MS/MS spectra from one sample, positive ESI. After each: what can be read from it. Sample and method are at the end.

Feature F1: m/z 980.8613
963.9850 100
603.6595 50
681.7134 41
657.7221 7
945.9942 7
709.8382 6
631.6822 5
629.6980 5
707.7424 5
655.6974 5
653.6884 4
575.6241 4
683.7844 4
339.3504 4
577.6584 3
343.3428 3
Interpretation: Best ion formula, uncertain: C63H114NO6+. Much of the strong signal is not assigned to this ion. RT = 28.5 min

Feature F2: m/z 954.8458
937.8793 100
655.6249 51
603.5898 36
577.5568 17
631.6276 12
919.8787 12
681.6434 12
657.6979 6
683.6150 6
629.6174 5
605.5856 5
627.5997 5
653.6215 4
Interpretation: Best ion formula, uncertain: C61H112NO6+. A better scan would help confirm this. RT = 28.5 min

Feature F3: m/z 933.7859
933.7898 100 C59H106NaO6+ precursor
627.5338 12
649.5178 11 C41H70NaO4+
651.5329 9
605.5511 8 C39H73O4+
677.5485 6 C43H74NaO4+
650.5218 4
628.5381 4
629.5511 3 C41H73O4+
652.5364 3
655.5671 3 C43H75O4+
606.5540 2
339.2896 2 C21H39O3+
341.3056 2 C21H41O3+
678.5536 2
551.5039 2 C35H67O4+
95.0854 2 C7H11+
573.4865 2
599.5006 1 C37H68NaO4+
577.5196 1 C37H69O4+
623.5021 1
109.1012 1 C8H13+
329.2454 1 C20H34NaO2+
630.5533 1
601.5179 1
121.1012 1 C9H13+
656.5712 1
265.2531 1 C18H33O+
313.2739 1 C19H37O3+
97.1011 1 C7H13+
579.5339 1
135.1171 1 C10H15+
123.1171 1 C9H15+
205.1952 1 C15H25+
107.0855 1 C8H11+
93.0698 1 C7H9+
Interpretation: Best ion formula, uncertain: C59H106NaO6+. RT = 28.6 min

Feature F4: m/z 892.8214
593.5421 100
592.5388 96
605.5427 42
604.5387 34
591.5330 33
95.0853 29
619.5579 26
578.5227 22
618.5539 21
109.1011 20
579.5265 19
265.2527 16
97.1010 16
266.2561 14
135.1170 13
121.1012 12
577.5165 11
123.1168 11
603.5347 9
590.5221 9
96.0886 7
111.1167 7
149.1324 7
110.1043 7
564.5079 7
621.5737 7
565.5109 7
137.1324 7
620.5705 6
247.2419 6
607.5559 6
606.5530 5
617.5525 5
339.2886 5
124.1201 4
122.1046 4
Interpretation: Best ion formula, uncertain: C56H108NO6+. The selected precursor is its M+2 isotope peak. RT = 28.4 min

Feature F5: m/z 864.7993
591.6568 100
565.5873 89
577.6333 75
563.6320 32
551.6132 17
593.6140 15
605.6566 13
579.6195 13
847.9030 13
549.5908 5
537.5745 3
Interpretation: Best ion formula, uncertain: C54H106NO6+. RT = 28.5 min

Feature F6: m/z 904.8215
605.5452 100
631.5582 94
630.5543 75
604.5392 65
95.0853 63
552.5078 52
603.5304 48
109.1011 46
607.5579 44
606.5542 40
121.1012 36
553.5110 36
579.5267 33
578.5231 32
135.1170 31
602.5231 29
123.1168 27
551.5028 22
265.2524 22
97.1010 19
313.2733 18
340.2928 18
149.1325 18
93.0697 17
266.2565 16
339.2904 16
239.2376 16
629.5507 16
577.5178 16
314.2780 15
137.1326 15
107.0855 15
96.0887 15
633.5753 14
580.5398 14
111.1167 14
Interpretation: Ion formula C57H108NO6+; adduct and structure open. The selected precursor is its M+2 isotope peak. RT = 28.5 min

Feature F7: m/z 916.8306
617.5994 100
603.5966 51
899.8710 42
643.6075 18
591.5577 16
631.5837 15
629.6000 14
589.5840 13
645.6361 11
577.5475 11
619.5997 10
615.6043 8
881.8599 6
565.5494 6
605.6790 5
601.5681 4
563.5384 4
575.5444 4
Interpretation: Best ion formula, uncertain: C58H110NO6+. RT = 28.6 min

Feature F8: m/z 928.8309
605.5911 100 C43H75N+•
911.8642 81
629.6178 31
655.6237 29 C41H83O5+
577.5768 27
627.5949 24 C42H77NO2+•
551.5598 17
893.8876 13
631.6279 9
603.6191 7
657.5999 6 C40H81O6+
579.5895 6
289.2746 5 C17H37O3+
601.5691 4
Interpretation: Best ion formula, uncertain: C59H110NO6+. Class: Glycerolipids. Estimated probability 0.87. RT = 28.5 min

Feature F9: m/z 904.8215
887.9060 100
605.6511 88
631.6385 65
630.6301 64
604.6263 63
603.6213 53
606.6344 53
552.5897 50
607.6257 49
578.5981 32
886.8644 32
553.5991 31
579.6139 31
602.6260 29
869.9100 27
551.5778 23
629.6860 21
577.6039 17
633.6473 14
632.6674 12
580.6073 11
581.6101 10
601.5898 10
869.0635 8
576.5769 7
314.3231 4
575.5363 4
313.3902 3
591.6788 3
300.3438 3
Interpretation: Best ion formula, uncertain: C57H108NO6+. The selected precursor is its M+2 isotope peak. RT = 28.5 min

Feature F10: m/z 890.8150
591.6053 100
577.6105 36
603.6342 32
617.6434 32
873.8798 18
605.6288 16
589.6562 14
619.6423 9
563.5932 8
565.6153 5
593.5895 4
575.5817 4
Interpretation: Best ion formula, uncertain: C56H108NO6+. RT = 28.5 min

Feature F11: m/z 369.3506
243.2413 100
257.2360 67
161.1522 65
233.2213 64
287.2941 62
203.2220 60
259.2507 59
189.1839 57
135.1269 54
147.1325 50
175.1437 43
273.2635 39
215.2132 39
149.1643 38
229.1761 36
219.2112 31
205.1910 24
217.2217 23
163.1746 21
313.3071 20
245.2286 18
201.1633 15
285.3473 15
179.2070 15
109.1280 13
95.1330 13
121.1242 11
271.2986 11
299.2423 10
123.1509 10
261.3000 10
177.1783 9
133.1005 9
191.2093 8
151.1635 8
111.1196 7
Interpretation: Ion formula C27H45+; adduct and structure open. A better scan would help confirm this. Much of the strong signal is not assigned to this ion. RT = 28.5 min

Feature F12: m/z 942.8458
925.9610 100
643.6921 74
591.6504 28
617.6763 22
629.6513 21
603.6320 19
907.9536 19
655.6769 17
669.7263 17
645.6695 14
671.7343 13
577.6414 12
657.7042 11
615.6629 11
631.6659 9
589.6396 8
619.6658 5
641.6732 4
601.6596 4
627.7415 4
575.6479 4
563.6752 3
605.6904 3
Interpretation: Best ion formula, uncertain: C60H112NO6+. RT = 28.6 min

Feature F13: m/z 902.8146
579.5751 100 C41H73N+•
629.6100 21
601.5803 21 C40H75NO2+•
605.6085 18
885.8285 17
603.6106 13
577.6473 7
289.2623 7
551.5607 5
867.8531 5
271.2578 3
Interpretation: Best ion formula, uncertain: C57H108NO6+. Class: Glycerolipids. A better scan would help confirm this. Estimated probability 0.90. RT = 28.6 min

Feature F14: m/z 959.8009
677.6931 100
703.7117 75 C51H91+
599.6214 68
675.6913 28
625.6332 25
653.7006 24
649.6534 23
627.6600 17
678.6862 14
651.6752 10
704.7184 10
705.7233 9
600.6343 8
941.9775 8
679.6848 6
655.6866 6
577.6051 6
676.7653 5
681.7274 5 C49H93+
383.3276 4 C25H44NaO+
623.6141 4
654.7274 4
650.6335 3
626.6354 3
571.6000 3
Interpretation: Best ion formula, uncertain: C61H108NaO6+. RT = 28.6 min

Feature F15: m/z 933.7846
933.7900 100 C59H106NaO6+ precursor
651.5330 11
677.5487 8 C43H74NaO4+
577.5197 8 C37H69O4+
599.5017 8
629.5514 7 C41H73O4+
655.5675 5 C43H75O4+
652.5370 3
678.5530 3
627.5345 3
649.5186 3 C41H70NaO4+
630.5555 2
600.5052 2
625.5179 2
578.5237 2
656.5703 2
603.5351 2 C39H71O4+
95.0854 1 C7H11+
357.2766 1 C22H38NaO2+
605.5512 1 C39H73O4+
109.1012 1 C8H13+
265.2527 1 C18H33O+
121.1014 1 C9H13+
623.5025 1
135.1171 1 C10H15+
650.5195 1
679.5662 1 C45H75O4+
631.5674 1 C41H75O4+
628.5390 1
653.5504 1 C43H73O4+
97.1010 1 C7H13+
657.5857 1
93.0697 1 C7H9+
601.5214 1
123.1168 1 C9H15+
149.1331 1 C11H17+
Interpretation: Ion C59H106NaO6+, likely [M+Na]+ of C59H106O6; structure open. Class: Glycerolipids. Estimated probability 0.87. RT = 28.4 min

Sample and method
Source: Homo sapiens
Instrument: LTQ Orbitrap Velos
Extract: chloroform/methanol lipid phase (MPLEx)
Method: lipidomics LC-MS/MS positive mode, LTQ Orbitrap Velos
Time: 72 h
Treatment: mock infection (no virus)
Material: hepatocarcinoma cell line cells
Dataset: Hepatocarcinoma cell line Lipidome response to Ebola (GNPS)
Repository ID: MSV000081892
